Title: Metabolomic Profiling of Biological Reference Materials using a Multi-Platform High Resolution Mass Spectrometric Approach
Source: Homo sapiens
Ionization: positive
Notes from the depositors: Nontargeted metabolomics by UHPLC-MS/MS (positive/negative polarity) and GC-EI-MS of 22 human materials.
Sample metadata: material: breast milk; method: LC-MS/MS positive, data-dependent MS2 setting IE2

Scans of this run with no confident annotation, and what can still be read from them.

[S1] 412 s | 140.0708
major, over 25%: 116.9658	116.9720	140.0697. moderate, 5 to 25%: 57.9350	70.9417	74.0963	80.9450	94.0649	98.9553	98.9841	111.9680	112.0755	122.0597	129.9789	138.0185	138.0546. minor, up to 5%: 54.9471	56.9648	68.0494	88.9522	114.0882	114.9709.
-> Ion formula C7H10NO2+; adduct and structure open.

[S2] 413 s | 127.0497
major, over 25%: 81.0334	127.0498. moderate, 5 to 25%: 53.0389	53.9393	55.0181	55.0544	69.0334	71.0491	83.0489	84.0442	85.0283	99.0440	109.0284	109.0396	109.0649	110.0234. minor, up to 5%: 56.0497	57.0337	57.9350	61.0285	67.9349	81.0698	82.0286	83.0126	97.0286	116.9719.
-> Likely formula C5H6N2O2 ([M+H]+, ion C5H7N2O2+).

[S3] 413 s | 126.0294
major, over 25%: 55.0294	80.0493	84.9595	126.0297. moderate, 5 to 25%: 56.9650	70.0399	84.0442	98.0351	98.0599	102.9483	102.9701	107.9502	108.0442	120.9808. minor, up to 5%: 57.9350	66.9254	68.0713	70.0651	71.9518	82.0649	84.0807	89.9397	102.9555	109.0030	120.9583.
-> Tentative composition C4H4N3O2+. The call may need more than this one scan.

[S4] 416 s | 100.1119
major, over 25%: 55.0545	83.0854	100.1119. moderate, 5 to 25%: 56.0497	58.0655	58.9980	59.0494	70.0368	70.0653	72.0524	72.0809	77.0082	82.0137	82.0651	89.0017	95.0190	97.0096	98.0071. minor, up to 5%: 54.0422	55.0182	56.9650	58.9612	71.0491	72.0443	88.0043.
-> [M+H]+ of C6H13N; best candidate, uncertain: Cyclohexylamine, NC1CCCCC1. Class: Organonitrogen compounds. Confidence 0.57.
Peak assignments: 55.0545 C4H7+ (loss of C2H7N); 56.0497 C3H6N+ (loss of C3H8); 58.0655 C3H8N+ (loss of C3H6); 70.0653 C4H8N+ (loss of C2H6); 72.0809 C4H10N+ (loss of C2H4); 83.0854 C6H11+ (loss of NH3); 100.1119 precursor
Ranked candidates for C6H13N [M+H]+: Cyclohexylamine, NC1CCCCC1: 0.57; something else: 0.43

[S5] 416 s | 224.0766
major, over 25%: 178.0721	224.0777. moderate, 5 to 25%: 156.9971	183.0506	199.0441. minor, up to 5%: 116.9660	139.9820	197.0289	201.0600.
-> Losses from the precursor: CH2O2 to 178.0721. Candidate ion formulas, none certain: C8H18NO2S2+ (41% of fragment height). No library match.

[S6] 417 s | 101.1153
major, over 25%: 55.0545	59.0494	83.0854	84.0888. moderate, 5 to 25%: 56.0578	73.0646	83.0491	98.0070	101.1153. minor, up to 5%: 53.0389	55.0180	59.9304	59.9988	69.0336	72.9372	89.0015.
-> Ion formula C6H14N+; adduct and structure open. Class: Organonitrogen compounds. The selected precursor is its M+1 isotope peak. Confidence 0.98.

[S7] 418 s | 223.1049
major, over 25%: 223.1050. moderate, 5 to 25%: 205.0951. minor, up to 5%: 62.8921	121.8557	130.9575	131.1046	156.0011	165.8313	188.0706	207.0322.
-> Tentative composition C9H16N2NaO3+. A better scan would help confirm this.

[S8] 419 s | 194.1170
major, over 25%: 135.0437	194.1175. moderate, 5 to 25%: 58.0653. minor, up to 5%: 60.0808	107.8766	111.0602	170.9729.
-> [M]+ of C11H16NO2; best candidate, uncertain: (4-carboxyphenyl)methyl-trimethylazanium, C[N+](C)(C)Cc1ccc(C(=O)O)cc1. Confidence 0.55.
Peak assignments: 58.0653 C3H8N+; 60.0808 C3H10N+; 135.0437 C8H7O2+ (loss of C3H9N); 194.1175 precursor
Ranked candidates for C11H16NO2 [M]+: (4-carboxyphenyl)methyl-trimethylazanium, C[N+](C)(C)Cc1ccc(C(=O)O)cc1: 0.55; (3-carboxyphenyl)methyl-trimethylazanium, C[N+](C)(C)Cc1cccc(C(=O)O)c1: 0.06; something else: 0.39

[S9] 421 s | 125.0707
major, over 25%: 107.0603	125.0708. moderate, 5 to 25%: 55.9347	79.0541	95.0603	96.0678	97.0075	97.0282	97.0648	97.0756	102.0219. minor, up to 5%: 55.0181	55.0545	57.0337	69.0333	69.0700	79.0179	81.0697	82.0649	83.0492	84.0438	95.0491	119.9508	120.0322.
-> Likely formula C6H8N2O ([M+H]+, ion C6H9N2O+). Confidence 0.82.
Peak assignments: 55.0181 C3H3O+ (loss of C3H6N2); 55.0545 C4H7+ (loss of C2H2N2O); 57.0337 C3H5O+ (loss of C3H4N2); 69.0333 C4H5O+ (loss of C2H4N2); 69.0700 C5H9+ (loss of CN2O); 79.0179 C5H3O+ (loss of CH6N2); 82.0649 C5H8N+ (loss of HNCO); 83.0492 C5H7O+ (loss of CH2N2); 84.0438 C4H6NO+ (loss of C2H3N); 95.0603 C5H7N2+ (loss of CH2O); 97.0756 C5H9N2+ (loss of CO); 107.0603 C6H7N2+ (loss of H2O); 125.0708 precursor
Ranked candidates for C6H8N2O [M+H]+: 2-pyrazin-2-ylethanol, OCCc1cnccn1: 0.29; 3-(1H-imidazol-5-yl)prop-2-en-1-ol, OCC=Cc1cnc[nH]1: 0.08; something else: 0.63

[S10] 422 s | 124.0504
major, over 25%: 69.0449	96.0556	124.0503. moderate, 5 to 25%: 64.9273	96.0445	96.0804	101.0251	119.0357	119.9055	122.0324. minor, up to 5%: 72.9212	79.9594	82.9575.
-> Likely formula C5H5N3O ([M+H]+, ion C5H6N3O+).

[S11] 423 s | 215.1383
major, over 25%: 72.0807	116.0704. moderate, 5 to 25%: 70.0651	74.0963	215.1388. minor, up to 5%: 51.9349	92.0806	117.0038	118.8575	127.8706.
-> Likely Valylproline, CC(C)C(N)C(=O)N1CCCC1C(=O)O or a close isomer (C10H18N2O3, [M+H]+). Class: Carboxylic acids and derivatives. Confidence 0.75.
Peak assignments: 70.0651 C4H8N+; 72.0807 C4H10N+; 74.0963 C4H12N+; 116.0704 C5H10NO2+ (loss of C5H9NO); 215.1388 precursor
Ranked candidates for C10H18N2O3 [M+H]+: Valylproline, CC(C)C(N)C(=O)N1CCCC1C(=O)O: 0.75; something else: 0.25

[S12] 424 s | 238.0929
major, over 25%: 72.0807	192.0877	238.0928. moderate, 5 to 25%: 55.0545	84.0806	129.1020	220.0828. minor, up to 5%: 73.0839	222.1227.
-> Tentatively Sepiapterin, CC(O)C(=O)C1=Nc2c([nH]c(N)nc2=O)NC1 or a related isomer (C9H11N5O3, [M+H]+). Class: Pteridines and derivatives. Confidence 0.60.
Peak assignments: 55.0545 C4H7+; 84.0806 C5H10N+; 192.0877 C8H10N5O+ (loss of CH2O2); 220.0828 C9H10N5O2+ (loss of H2O); 238.0928 precursor
Ranked candidates for C9H11N5O3 [M+H]+: Sepiapterin, CC(O)C(=O)C1=Nc2c([nH]c(N)nc2=O)NC1: 0.39; something else: 0.61

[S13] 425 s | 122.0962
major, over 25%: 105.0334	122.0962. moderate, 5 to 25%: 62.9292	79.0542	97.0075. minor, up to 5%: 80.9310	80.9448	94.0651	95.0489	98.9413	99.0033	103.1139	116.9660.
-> Likely formula C8H11N ([M+H]+, ion C8H12N+).

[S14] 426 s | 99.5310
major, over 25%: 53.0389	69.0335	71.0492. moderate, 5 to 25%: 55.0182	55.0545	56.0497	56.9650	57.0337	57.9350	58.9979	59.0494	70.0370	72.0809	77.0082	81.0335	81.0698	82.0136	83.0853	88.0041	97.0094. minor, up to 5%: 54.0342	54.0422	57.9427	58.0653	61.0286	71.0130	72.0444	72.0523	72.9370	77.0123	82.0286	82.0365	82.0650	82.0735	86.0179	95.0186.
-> No formula scored well. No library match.

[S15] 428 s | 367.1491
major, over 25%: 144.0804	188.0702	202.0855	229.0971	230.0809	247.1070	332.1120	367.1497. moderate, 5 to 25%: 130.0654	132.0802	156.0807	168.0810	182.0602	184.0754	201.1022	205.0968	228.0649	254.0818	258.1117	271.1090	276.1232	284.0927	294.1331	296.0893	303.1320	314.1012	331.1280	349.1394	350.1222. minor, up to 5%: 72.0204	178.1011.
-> Likely 1-beta-D-Glucopyranosyl-L-tryptophan, NC(Cc1cn(C2OC(CO)C(O)C(O)C2O)c2ccccc12)C(=O)O or a close isomer (C17H22N2O7, [M+H]+). Confidence 0.74.
Peak assignments: 130.0654 C9H8N+; 132.0802 C9H10N+; 144.0804 C10H10N+; 156.0807 C11H10N+; 168.0810 C12H10N+; 182.0602 C12H8NO+; 184.0754 C12H10NO+; 188.0702 C11H10NO2+; 201.1022 C12H13N2O+; 202.0855 C12H12NO2+; 205.0968 C11H13N2O2+; 229.0971 C13H13N2O2+; 230.0809 C13H12NO3+; 247.1070 C13H15N2O3+; 254.0818 C15H12NO3+; 258.1117 C15H16NO3+; 276.1232 C15H18NO4+ (loss of C2H5NO3); 294.1331 C15H20NO5+ (loss of C2H3NO2); 296.0893 C14H16O7+•; 314.1012 C17H16NO5+ (loss of 2 H2O + NH3); 331.1280 C17H19N2O5+ (loss of 2 H2O); 332.1120 C17H18NO6+ (loss of H2O + NH3); 349.1394 C17H21N2O6+ (loss of H2O); 350.1222 C17H20NO7+ (loss of NH3); 367.1497 precursor
Ranked candidates for C17H22N2O7 [M+H]+: Tryptophan 2-C-mannoside, NC(Cc1c(C2OC(CO)C(O)C(O)C2O)[nH]c2ccccc12)C(=O)O: 0.30; O=C(O)C1Cc2c([nH]c3ccccc23)C(C(O)C(O)C(O)C(O)CO)N1: 0.12; 1-beta-D-Glucopyranosyl-L-tryptophan, NC(Cc1cn(C2OC(CO)C(O)C(O)C2O)c2ccccc12)C(=O)O: 0.10; something else: 0.48

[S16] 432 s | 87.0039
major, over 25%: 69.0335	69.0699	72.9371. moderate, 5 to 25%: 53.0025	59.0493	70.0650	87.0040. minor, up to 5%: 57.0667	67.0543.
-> No formula scored well. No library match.
